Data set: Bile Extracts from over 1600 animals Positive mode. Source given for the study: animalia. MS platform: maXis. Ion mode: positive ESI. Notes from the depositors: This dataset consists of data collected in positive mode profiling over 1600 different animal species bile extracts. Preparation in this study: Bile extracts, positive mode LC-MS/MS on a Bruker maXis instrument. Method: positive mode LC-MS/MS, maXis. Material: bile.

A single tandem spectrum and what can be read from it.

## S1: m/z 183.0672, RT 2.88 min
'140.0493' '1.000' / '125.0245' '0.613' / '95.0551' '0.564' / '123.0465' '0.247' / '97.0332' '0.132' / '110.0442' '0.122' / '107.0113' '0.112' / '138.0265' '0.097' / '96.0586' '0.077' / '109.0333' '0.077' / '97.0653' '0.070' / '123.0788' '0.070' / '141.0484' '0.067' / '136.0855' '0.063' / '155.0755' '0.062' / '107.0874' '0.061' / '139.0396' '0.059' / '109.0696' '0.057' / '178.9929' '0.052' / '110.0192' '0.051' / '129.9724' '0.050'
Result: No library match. No formula scored well. Losses from the precursor: C2H4O2 to 123.0465. Fragments with one fitting formula: 97.0653 C6H9O+.
